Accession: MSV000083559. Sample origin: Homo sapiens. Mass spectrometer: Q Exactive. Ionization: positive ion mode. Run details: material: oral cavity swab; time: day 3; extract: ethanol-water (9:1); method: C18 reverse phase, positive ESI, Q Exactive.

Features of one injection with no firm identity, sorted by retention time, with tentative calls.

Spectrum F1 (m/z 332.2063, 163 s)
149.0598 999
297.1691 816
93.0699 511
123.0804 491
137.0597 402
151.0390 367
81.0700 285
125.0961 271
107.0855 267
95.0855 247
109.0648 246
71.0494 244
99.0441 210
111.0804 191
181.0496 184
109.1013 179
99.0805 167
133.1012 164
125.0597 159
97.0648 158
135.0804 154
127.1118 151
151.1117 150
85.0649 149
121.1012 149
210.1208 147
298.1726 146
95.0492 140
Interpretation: Candidate ion formulas, none certain: C16H30NO6+ 0.60. Under C16H30NO6+: main product ions: 297.1691 C16H25O5+, 181.0496 C9H9O4+, 151.1117 C10H15O+, 151.0390 C8H7O3+, 149.0598 C9H9O2+, 137.0597 C8H9O2+, 127.1118 C8H15O+, 125.0597 C7H9O2+, 111.0804 C7H11O+, 109.1013 C8H13+, 109.0648 C7H9O+, 107.0855 C8H11+, 99.0805 C6H11O+, 99.0441 C5H7O2+, 97.0648 C6H9O+, 95.0855 C7H11+, 95.0492 C6H7O+, 93.0699 C7H9+, 85.0649 C5H9O+, 81.0700 C6H9+, 71.0494 C4H7O+. Neutral losses: H2O + NH3 to 297.1691.

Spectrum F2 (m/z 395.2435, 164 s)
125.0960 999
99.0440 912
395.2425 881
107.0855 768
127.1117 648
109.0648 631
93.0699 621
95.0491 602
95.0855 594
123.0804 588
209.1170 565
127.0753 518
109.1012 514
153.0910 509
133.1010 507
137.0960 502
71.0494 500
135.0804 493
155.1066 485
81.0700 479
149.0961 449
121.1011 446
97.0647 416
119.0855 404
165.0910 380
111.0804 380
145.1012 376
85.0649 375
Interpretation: Tentative composition C22H35O6+.
Peaks:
  71.0494 C4H7O+
  81.0700 C6H9+
  85.0649 C5H9O+
  93.0699 C7H9+
  95.0491 C6H7O+
  95.0855 C7H11+
  97.0647 C6H9O+
  99.0440 C5H7O2+
  107.0855 C8H11+
  109.0648 C7H9O+
  109.1012 C8H13+
  111.0804 C7H11O+
  119.0855 C9H11+
  127.0753 C7H11O2+
  127.1117 C8H15O+
  137.0960 C9H13O+
  145.1012 C11H13+
  153.0910 C9H13O2+
  155.1066 C9H15O2+
  165.0910 C10H13O2+
  209.1170 C12H17O3+
  395.2425 C22H35O6+ precursor

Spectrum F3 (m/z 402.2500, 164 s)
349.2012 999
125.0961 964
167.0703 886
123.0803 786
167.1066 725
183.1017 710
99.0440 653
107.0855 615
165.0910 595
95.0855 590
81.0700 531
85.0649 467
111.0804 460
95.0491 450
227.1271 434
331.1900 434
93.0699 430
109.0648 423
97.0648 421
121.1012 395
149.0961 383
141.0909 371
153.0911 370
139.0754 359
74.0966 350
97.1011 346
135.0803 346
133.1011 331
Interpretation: Tentative composition C20H36NO7+.
Peaks:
  81.0700 C6H9+
  85.0649 C5H9O+
  93.0699 C7H9+
  95.0491 C6H7O+
  95.0855 C7H11+
  97.0648 C6H9O+
  97.1011 C7H13+
  99.0440 C5H7O2+
  107.0855 C8H11+
  109.0648 C7H9O+
  111.0804 C7H11O+
  139.0754 C8H11O2+
  141.0909 C8H13O2+
  153.0911 C9H13O2+
  165.0910 C10H13O2+
  167.0703 C9H11O3+
  167.1066 C10H15O2+
  183.1017 C10H15O3+
  227.1271 C12H19O4+
  331.1900 C20H27O4+ loss of H9NO3
  349.2012 C20H29O5+ loss of 2 H2O + NH3

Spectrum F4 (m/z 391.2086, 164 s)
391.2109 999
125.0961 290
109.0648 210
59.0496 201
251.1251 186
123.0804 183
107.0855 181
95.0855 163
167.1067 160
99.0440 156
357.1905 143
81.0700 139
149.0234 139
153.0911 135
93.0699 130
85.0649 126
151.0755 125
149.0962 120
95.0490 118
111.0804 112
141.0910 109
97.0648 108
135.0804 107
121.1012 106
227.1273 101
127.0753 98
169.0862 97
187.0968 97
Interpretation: Tentative composition C20H32NaO6+.
Peaks:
  59.0496 C3H7O+
  81.0700 C6H9+
  85.0649 C5H9O+
  93.0699 C7H9+
  95.0490 C6H7O+
  95.0855 C7H11+
  97.0648 C6H9O+
  99.0440 C5H7O2+
  107.0855 C8H11+
  109.0648 C7H9O+
  111.0804 C7H11O+
  127.0753 C7H11O2+
  141.0910 C8H13O2+
  149.0234 C8H5O3+
  151.0755 C9H11O2+
  153.0911 C9H13O2+
  167.1067 C10H15O2+
  169.0862 C9H13O3+
  187.0968 C9H15O4+
  251.1251 C12H20NaO4+
  391.2109 C20H32NaO6+ precursor

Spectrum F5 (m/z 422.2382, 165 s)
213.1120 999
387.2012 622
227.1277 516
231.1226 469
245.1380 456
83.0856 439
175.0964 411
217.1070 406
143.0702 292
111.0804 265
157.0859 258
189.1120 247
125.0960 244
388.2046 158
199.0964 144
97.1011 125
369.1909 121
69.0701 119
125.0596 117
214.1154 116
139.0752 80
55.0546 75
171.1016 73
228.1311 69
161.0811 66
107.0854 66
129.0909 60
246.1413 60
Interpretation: Tentative composition C19H36NO9+.
Peaks:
  55.0546 C4H7+
  69.0701 C5H9+
  83.0856 C6H11+
  97.1011 C7H13+
  107.0854 C8H11+
  111.0804 C7H11O+
  125.0596 C7H9O2+
  129.0909 C7H13O2+
  139.0752 C8H11O2+
  143.0702 C7H11O3+
  157.0859 C8H13O3+
  161.0811 C7H13O4+
  171.1016 C9H15O3+
  175.0964 C8H15O4+
  189.1120 C9H17O4+
  199.0964 C10H15O4+
  213.1120 C11H17O4+
  217.1070 C10H17O5+
  227.1277 C12H19O4+
  231.1226 C11H19O5+
  245.1380 C12H21O5+
  369.1909 C19H29O7+ loss of 2 H2O + NH3
  387.2012 C19H31O8+ loss of H2O + NH3

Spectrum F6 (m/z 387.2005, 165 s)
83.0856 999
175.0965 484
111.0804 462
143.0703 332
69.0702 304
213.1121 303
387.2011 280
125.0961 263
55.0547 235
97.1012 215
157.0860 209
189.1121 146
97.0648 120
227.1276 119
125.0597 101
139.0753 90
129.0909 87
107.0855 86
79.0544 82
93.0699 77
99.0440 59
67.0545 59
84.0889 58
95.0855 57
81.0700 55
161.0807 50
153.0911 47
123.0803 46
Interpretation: Tentative composition C19H31O8+.
Peaks:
  55.0547 C4H7+
  67.0545 C5H7+
  69.0702 C5H9+
  79.0544 C6H7+
  81.0700 C6H9+
  83.0856 C6H11+
  93.0699 C7H9+
  95.0855 C7H11+
  97.0648 C6H9O+
  97.1012 C7H13+
  99.0440 C5H7O2+
  107.0855 C8H11+
  111.0804 C7H11O+
  125.0597 C7H9O2+
  129.0909 C7H13O2+
  139.0753 C8H11O2+
  143.0703 C7H11O3+
  153.0911 C9H13O2+
  157.0860 C8H13O3+
  161.0807 C7H13O4+
  175.0965 C8H15O4+
  189.1121 C9H17O4+
  213.1121 C11H17O4+
  227.1276 C12H19O4+
  387.2011 C19H31O8+ precursor

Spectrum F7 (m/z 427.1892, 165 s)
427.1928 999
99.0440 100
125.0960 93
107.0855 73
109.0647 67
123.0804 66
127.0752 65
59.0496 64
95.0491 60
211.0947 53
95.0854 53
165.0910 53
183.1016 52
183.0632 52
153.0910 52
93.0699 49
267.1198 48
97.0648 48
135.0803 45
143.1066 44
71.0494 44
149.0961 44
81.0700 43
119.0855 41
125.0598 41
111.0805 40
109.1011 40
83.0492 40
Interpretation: Tentative composition C19H32NaO9+.
Peaks:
  59.0496 C3H7O+
  71.0494 C4H7O+
  81.0700 C6H9+
  83.0492 C5H7O+
  93.0699 C7H9+
  95.0491 C6H7O+
  95.0854 C7H11+
  97.0648 C6H9O+
  99.0440 C5H7O2+
  107.0855 C8H11+
  109.0647 C7H9O+
  109.1011 C8H13+
  111.0805 C7H11O+
  119.0855 C9H11+
  125.0598 C7H9O2+
  127.0752 C7H11O2+
  143.1066 C8H15O2+
  153.0910 C9H13O2+
  165.0910 C10H13O2+
  183.0632 C7H12NaO4+
  183.1016 C10H15O3+
  267.1198 C12H20NaO5+
  427.1928 C19H32NaO9+ precursor

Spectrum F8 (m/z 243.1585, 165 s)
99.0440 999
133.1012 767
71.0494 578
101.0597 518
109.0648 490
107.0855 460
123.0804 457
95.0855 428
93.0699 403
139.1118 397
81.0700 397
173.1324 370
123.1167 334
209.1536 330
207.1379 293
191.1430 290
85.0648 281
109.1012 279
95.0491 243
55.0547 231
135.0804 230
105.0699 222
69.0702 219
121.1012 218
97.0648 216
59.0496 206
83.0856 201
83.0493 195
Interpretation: C13H23O4+; most likely C13H22O4 as [M+H]+. No structure assigned.
Peaks:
  55.0547 C4H7+
  59.0496 C3H7O+
  69.0702 C5H9+
  71.0494 C4H7O+
  81.0700 C6H9+
  83.0493 C5H7O+
  83.0856 C6H11+
  85.0648 C5H9O+
  93.0699 C7H9+
  95.0491 C6H7O+
  95.0855 C7H11+
  97.0648 C6H9O+
  99.0440 C5H7O2+
  101.0597 C5H9O2+
  105.0699 C8H9+
  107.0855 C8H11+
  109.0648 C7H9O+
  109.1012 C8H13+
  123.1167 C9H15+
  139.1118 C9H15O+
  207.1379 C13H19O2+ loss of 2 H2O

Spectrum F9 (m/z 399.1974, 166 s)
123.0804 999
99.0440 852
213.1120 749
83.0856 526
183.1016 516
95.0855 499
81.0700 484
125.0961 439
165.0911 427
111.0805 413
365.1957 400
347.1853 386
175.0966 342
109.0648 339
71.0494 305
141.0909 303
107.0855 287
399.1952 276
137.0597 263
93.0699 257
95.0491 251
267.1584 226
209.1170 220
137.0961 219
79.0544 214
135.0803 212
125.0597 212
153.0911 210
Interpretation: Tentative composition C18H32NaO8+. Another ion of the same compound would help confirm this.
Peaks:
  71.0494 C4H7O+
  79.0544 C6H7+
  81.0700 C6H9+
  83.0856 C6H11+
  93.0699 C7H9+
  95.0491 C6H7O+
  95.0855 C7H11+
  99.0440 C5H7O2+
  107.0855 C8H11+
  109.0648 C7H9O+
  111.0805 C7H11O+
  125.0597 C7H9O2+
  137.0597 C8H9O2+
  137.0961 C9H13O+
  141.0909 C8H13O2+
  153.0911 C9H13O2+
  165.0911 C10H13O2+
  175.0966 C8H15O4+
  183.1016 C10H15O3+
  209.1170 C12H17O3+
  213.1120 C11H17O4+
  399.1952 C18H32NaO8+ precursor

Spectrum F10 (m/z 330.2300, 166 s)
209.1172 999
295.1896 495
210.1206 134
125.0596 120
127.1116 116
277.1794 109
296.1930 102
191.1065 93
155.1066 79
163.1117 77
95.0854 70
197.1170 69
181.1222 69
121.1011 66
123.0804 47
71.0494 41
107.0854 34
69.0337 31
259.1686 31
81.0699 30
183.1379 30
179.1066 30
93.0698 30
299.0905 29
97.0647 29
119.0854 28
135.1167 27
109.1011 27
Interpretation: C17H32NO5+; most likely C17H28O5 as [M+NH4]+. No structure assigned. Some main peaks are unassigned, so the spectrum may be mixed.

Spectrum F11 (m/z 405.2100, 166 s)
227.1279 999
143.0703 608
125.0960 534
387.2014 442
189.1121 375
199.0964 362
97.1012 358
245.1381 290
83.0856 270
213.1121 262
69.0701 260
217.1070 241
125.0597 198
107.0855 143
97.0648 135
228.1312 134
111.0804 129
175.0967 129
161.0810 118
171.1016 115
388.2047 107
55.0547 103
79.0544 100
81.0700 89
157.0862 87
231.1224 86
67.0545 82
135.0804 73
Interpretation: Tentative composition C19H33O9+.
Peaks:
  55.0547 C4H7+
  67.0545 C5H7+
  69.0701 C5H9+
  79.0544 C6H7+
  81.0700 C6H9+
  83.0856 C6H11+
  97.0648 C6H9O+
  97.1012 C7H13+
  107.0855 C8H11+
  111.0804 C7H11O+
  125.0597 C7H9O2+
  143.0703 C7H11O3+
  157.0862 C8H13O3+
  161.0810 C7H13O4+
  171.1016 C9H15O3+
  175.0967 C8H15O4+
  189.1121 C9H17O4+
  199.0964 C10H15O4+
  213.1121 C11H17O4+
  217.1070 C10H17O5+
  227.1279 C12H19O4+
  231.1224 C11H19O5+
  245.1381 C12H21O5+
  387.2014 C19H31O8+ loss of H2O

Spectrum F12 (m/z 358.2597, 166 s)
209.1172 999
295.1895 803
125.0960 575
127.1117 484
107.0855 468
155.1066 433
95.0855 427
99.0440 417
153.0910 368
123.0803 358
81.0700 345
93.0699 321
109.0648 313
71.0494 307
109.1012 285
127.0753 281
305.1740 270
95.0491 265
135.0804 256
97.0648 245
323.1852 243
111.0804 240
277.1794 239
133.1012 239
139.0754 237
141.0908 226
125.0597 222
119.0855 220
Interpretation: Tentative composition C19H36NO5+.
Peaks:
  71.0494 C4H7O+
  81.0700 C6H9+
  93.0699 C7H9+
  95.0491 C6H7O+
  95.0855 C7H11+
  97.0648 C6H9O+
  99.0440 C5H7O2+
  107.0855 C8H11+
  109.0648 C7H9O+
  109.1012 C8H13+
  111.0804 C7H11O+
  119.0855 C9H11+
  125.0597 C7H9O2+
  127.0753 C7H11O2+
  127.1117 C8H15O+
  139.0754 C8H11O2+
  141.0908 C8H13O2+
  153.0910 C9H13O2+
  155.1066 C9H15O2+
  277.1794 C17H25O3+ loss of C2H11NO2
  295.1895 C17H27O4+ loss of C2H9NO

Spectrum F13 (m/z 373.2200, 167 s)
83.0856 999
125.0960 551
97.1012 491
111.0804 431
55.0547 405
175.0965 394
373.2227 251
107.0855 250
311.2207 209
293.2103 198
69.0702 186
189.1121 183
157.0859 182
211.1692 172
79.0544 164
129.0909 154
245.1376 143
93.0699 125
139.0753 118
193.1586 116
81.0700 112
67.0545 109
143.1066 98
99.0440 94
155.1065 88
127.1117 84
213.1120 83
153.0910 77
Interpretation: C19H33O7+; most likely C19H32O7 as [M+H]+. No structure assigned.
Peaks:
  55.0547 C4H7+
  67.0545 C5H7+
  69.0702 C5H9+
  79.0544 C6H7+
  81.0700 C6H9+
  83.0856 C6H11+
  93.0699 C7H9+
  97.1012 C7H13+
  99.0440 C5H7O2+
  107.0855 C8H11+
  111.0804 C7H11O+
  127.1117 C8H15O+
  129.0909 C7H13O2+
  139.0753 C8H11O2+
  143.1066 C8H15O2+
  153.0910 C9H13O2+
  155.1065 C9H15O2+
  157.0859 C8H13O3+
  175.0965 C8H15O4+
  189.1121 C9H17O4+
  193.1586 C13H21O+
  211.1692 C13H23O2+
  213.1120 C11H17O4+
  245.1376 C12H21O5+
  293.2103 C18H29O3+ loss of CH4O4
  311.2207 C18H31O4+ loss of CH2O3
  373.2227 C19H33O7+ precursor

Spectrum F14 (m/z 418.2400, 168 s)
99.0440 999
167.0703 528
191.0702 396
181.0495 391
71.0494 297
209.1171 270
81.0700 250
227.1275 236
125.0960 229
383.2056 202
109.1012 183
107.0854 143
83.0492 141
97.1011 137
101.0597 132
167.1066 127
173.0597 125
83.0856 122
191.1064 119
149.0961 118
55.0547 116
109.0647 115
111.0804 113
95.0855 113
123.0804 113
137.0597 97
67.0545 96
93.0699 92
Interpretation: C20H36NO8+; most likely C20H32O8 as [M+NH4]+. No structure assigned.
Peaks:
  55.0547 C4H7+
  67.0545 C5H7+
  71.0494 C4H7O+
  81.0700 C6H9+
  83.0492 C5H7O+
  83.0856 C6H11+
  93.0699 C7H9+
  95.0855 C7H11+
  97.1011 C7H13+
  99.0440 C5H7O2+
  101.0597 C5H9O2+
  107.0854 C8H11+
  109.0647 C7H9O+
  109.1012 C8H13+
  111.0804 C7H11O+
  137.0597 C8H9O2+
  167.0703 C9H11O3+
  167.1066 C10H15O2+
  173.0597 C11H9O2+
  181.0495 C9H9O4+
  191.0702 C11H11O3+
  191.1064 C12H15O2+
  209.1171 C12H17O3+
  227.1275 C12H19O4+
  383.2056 C20H31O7+ loss of H2O + NH3

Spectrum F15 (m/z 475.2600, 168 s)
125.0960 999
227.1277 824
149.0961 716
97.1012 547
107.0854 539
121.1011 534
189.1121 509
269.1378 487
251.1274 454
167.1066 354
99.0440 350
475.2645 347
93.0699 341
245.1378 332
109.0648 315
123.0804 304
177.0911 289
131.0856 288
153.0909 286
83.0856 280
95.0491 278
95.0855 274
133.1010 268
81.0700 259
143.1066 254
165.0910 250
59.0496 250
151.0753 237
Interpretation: Candidate ion formulas, none certain: C27H40O5P+ 0.11. By mass alone: 131.0856 C10H11+, 107.0854 C8H11+, 97.1012 C7H13+, 95.0855 C7H11+, 93.0699 C7H9+, 83.0856 C6H11+, 81.0700 C6H9+, 59.0496 C3H7O+.

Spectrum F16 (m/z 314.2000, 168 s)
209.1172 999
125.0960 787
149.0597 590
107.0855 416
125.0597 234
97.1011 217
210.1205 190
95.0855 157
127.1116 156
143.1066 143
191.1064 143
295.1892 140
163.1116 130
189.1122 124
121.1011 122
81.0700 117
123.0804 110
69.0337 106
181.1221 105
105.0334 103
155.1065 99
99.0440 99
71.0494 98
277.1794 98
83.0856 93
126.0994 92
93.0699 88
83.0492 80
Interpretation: By mass alone: 107.0855 C8H11+, 97.1011 C7H13+, 95.0855 C7H11+, 93.0699 C7H9+, 83.0856 C6H11+, 81.0700 C6H9+.

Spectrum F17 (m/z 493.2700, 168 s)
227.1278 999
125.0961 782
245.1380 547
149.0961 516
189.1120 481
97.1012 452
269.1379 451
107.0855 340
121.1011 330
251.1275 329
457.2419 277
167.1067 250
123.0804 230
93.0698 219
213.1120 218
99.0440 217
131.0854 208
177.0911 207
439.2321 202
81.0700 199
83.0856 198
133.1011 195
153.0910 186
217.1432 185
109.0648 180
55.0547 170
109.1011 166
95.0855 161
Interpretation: Candidate ion formulas, none certain: C29H37N2O5+ 0.37. By mass alone: 131.0854 C10H11+, 109.1011 C8H13+, 107.0855 C8H11+, 97.1012 C7H13+, 95.0855 C7H11+, 93.0698 C7H9+, 83.0856 C6H11+, 81.0700 C6H9+, 55.0547 C4H7+.

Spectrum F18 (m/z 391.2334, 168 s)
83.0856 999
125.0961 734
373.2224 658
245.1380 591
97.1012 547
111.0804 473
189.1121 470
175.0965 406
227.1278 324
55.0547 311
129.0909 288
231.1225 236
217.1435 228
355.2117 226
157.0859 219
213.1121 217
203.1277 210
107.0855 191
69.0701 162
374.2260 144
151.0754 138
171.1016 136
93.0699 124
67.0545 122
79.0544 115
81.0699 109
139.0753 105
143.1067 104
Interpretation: Tentative composition C19H35O8+.
Peaks:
  55.0547 C4H7+
  67.0545 C5H7+
  69.0701 C5H9+
  79.0544 C6H7+
  81.0699 C6H9+
  83.0856 C6H11+
  93.0699 C7H9+
  97.1012 C7H13+
  107.0855 C8H11+
  111.0804 C7H11O+
  129.0909 C7H13O2+
  139.0753 C8H11O2+
  143.1067 C8H15O2+
  151.0754 C9H11O2+
  157.0859 C8H13O3+
  171.1016 C9H15O3+
  175.0965 C8H15O4+
  189.1121 C9H17O4+
  203.1277 C10H19O4+
  213.1121 C11H17O4+
  217.1435 C11H21O4+
  227.1278 C12H19O4+
  231.1225 C11H19O5+
  245.1380 C12H21O5+
  355.2117 C19H31O6+ loss of 2 H2O
  373.2224 C19H33O7+ loss of H2O

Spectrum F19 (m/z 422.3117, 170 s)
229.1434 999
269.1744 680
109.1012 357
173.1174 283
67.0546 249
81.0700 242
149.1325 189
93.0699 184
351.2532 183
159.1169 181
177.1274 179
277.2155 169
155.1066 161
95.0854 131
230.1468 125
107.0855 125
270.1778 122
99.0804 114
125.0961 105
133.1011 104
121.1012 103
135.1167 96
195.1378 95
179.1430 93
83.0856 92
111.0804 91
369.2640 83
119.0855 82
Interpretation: Likely the lipid MG 18:1;O3 (C21H40O7, [M+NH4]+).
Peaks:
  67.0546 C5H7+
  81.0700 C6H9+
  83.0856 C6H11+
  93.0699 C7H9+
  95.0854 C7H11+
  99.0804 C6H11O+
  107.0855 C8H11+
  109.1012 C8H13+
  111.0804 C7H11O+
  119.0855 C9H11+
  135.1167 C10H15+
  149.1325 C11H17+
  155.1066 C9H15O2+
  159.1169 C12H15+
  173.1174 C9H17O3+
  177.1274 C12H17O+
  179.1430 C12H19O+
  195.1378 C12H19O2+
  229.1434 C12H21O4+
  277.2155 C18H29O2+
  351.2532 C21H35O4+ loss of H9NO3
  369.2640 C21H37O5+ loss of 2 H2O + NH3
